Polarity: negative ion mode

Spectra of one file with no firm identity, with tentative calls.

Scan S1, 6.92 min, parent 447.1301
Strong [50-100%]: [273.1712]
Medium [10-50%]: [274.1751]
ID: The ion is C22H23O10-. This scan alone may not settle the call. Some main peaks are unassigned, so the spectrum may be mixed.

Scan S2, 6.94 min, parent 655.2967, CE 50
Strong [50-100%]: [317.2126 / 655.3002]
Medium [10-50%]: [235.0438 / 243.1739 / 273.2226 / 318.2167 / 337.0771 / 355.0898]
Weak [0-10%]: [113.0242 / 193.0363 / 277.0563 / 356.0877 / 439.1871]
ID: Tentative composition C32H47O14-.
Peak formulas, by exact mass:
  655.3002: precursor
  337.0771: C12H17O11-
  317.2126: C20H29O3-
  277.0563: C10H13O9-
  273.2226: C19H29O-
  193.0363: C6H9O7-
  113.0242: C5H5O3-

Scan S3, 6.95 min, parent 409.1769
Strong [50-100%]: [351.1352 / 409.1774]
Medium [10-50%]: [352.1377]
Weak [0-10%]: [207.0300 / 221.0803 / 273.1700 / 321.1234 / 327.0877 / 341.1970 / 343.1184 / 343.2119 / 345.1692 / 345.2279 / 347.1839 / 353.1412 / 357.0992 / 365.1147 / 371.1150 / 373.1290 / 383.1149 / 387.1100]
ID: C23H25N2O5-; most likely C23H26N2O5 as [M-H]-. No structure assigned.
Peak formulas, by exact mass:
  409.1774: precursor
  365.1147: C20H17N2O5- (loss of C3H8)
  351.1352: C20H19N2O4- (loss of C3H6O)

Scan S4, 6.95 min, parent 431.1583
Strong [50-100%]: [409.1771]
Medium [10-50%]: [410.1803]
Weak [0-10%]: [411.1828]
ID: Tentative composition C23H24N2NaO5-. Another ion of the same compound would help confirm this. Some main peaks are unassigned, so the spectrum may be mixed.

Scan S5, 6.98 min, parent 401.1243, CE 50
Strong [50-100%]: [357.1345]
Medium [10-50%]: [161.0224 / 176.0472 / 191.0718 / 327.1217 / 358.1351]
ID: C21H21O8-; most likely C21H22O8 as [M-H]-. No structure assigned.
Chance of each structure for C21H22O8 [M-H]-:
  Graminone B, COc1cc(O)cc(C2OCC3C(c4cc(O)c(OC)c(OC)c4)OC(=O)C23)c1: 0.27
  none of these: 0.73
Peak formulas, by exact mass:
  357.1345: C20H21O6- (loss of CO2)
  191.0718: C11H11O3-
  176.0472: C10H8O3-•

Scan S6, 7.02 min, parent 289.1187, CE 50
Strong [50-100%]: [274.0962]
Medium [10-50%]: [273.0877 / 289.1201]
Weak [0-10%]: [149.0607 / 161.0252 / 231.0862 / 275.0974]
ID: Tentative formulas, best first: C15H17N2O4- (score 0.53, explains 73%). The first would be C15H18N2O4 as [M-H]-.

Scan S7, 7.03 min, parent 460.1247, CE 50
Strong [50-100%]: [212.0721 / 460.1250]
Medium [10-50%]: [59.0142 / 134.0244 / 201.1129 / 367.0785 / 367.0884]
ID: Small ions: 134.0244 C7H4NO2-, 59.0142 C2H3O2-.

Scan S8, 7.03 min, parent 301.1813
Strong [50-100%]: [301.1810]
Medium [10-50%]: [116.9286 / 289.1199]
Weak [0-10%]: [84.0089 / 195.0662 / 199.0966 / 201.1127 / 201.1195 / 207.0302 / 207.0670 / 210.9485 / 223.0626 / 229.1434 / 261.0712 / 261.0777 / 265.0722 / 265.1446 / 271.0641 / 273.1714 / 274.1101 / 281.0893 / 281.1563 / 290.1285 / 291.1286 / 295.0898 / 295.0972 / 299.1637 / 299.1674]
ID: Tentative composition C19H25O3-. This scan alone may not settle the call.

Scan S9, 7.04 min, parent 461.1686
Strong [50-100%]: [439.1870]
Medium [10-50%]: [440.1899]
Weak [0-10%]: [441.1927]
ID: Tentative composition C24H26N2NaO6-. Another ion of the same compound would help confirm this. Some main peaks are unassigned, so the spectrum may be mixed.

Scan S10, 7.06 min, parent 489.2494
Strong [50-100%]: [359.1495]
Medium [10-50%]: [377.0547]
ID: Tentative composition C27H37O8-. This scan alone may not settle the call.
Peak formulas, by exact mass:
  359.1495: C20H23O6- (loss of C7H14O2)

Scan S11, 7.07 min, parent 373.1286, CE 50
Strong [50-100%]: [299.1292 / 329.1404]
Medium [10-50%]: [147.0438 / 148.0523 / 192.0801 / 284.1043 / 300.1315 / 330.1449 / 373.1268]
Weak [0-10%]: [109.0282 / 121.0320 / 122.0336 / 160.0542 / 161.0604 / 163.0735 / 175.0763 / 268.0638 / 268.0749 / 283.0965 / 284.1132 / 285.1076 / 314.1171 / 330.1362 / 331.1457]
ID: Tentative composition C20H21O7-.
Peak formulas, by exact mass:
  373.1268: precursor
  329.1404: C19H21O5- (loss of CO2)
  299.1292: C18H19O4- (loss of C2H2O3)
  192.0801: C11H12O3-•
  175.0763: C11H11O2- (loss of C9H10O5)
  148.0523: C9H8O2-•

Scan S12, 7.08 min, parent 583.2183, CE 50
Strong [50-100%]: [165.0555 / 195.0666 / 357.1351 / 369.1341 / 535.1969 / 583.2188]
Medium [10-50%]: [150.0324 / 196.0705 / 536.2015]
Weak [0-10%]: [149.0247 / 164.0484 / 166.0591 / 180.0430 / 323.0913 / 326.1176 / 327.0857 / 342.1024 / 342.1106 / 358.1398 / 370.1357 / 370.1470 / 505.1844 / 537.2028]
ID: [M-H]- of C31H36O11; a weak lead is buddlenol B, COc1cc(C(O)C(CO)Oc2c(OC)cc(C3Oc4c(OC)cc(C=CCO)cc4C3CO)cc2OC)ccc1O or something close to it.
Chance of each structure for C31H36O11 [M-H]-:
  buddlenol B, COc1cc(C(O)C(CO)Oc2c(OC)cc(C3Oc4c(OC)cc(C=CCO)cc4C3CO)cc2OC)ccc1O: 0.35
  Ficusesquilignan A, COc1cc(C(O)C(CO)Oc2ccc(C3OCC4C(c5cc(OC)c(O)c(OC)c5)OCC34)cc2OC)ccc1O: 0.03
  none of these: 0.62
Peak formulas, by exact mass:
  583.2188: precursor
  535.1969: C30H31O9- (loss of CH4O2)
  369.1341: C21H21O6-
  357.1351: C20H21O6-
  195.0666: C10H11O4-
  165.0555: C9H9O3-
  150.0324: C8H6O3-•
  149.0247: C8H5O3-

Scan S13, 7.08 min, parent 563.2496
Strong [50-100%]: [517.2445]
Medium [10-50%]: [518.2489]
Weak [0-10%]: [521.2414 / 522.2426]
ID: Tentative composition C29H39O11-.
Peak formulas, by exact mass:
  517.2445: C28H37O9- (loss of CH2O2)

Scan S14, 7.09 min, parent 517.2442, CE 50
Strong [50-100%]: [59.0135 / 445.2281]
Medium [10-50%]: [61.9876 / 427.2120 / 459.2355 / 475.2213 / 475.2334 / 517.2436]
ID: Tentative composition C28H37O9-.
Peak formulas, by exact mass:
  517.2436: precursor
  475.2334: C26H35O8- (loss of C2H2O)
  427.2120: C25H31O6- (loss of C3H6O3)
  59.0135: C2H3O2-

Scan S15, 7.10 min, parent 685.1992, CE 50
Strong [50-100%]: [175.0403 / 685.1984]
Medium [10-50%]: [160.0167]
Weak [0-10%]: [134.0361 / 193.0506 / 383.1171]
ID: C30H37O18-; most likely C30H38O18 as [M-H]-. No structure assigned.
Chance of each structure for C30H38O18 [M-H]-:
  COc1cc(C=CC(=O)OCC2OC(COC(C)=O)(OC3OC(COC(C)=O)C(OC(C)=O)C(O)C3OC(C)=O)C(O)C2O)ccc1O: 0.08
  COc1cc(C=CC(=O)OC2C(O)C(CO)OC2(COC(C)=O)OC2OC(COC(C)=O)C(O)C(OC(C)=O)C2OC(C)=O)ccc1O: 0.05
  none of these: 0.87
Peak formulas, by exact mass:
  685.1984: precursor
  175.0403: C10H7O3-

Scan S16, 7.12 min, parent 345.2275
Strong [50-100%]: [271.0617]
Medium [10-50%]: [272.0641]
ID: Tentative composition C18H33O6-. This scan alone may not settle the call. Some main peaks are unassigned, so the spectrum may be mixed.

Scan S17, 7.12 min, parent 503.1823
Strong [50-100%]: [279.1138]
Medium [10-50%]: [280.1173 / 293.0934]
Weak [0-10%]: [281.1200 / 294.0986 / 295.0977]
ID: Tentative composition C28H27N2O7-.
Peak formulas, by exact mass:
  293.0934: C17H13N2O3-
  279.1138: C17H15N2O2-

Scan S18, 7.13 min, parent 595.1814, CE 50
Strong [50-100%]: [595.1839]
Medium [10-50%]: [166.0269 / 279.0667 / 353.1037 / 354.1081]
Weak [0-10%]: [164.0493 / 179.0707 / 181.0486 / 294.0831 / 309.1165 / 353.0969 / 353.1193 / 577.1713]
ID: Mass differences fit H2O to 577.1713. Tentative formulas, best first: C30H26F3N4O6- (score 0.10, explains 100%).

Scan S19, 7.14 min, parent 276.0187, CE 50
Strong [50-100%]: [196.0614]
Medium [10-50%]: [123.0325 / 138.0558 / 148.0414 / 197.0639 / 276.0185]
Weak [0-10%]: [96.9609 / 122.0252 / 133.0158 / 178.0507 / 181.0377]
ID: Mass differences fit SO3 to 196.0614. Tentative formulas, best first: C9H10NO7S- (score 0.69, explains 67%). The first would be C9H11NO7S as [M-H]-. Assuming C9H10NO7S-: fragment formulas: 196.0614 C9H10NO4-, 148.0414 C8H6NO2-, 138.0558 C7H8NO2-, 122.0252 C6H4NO2-.
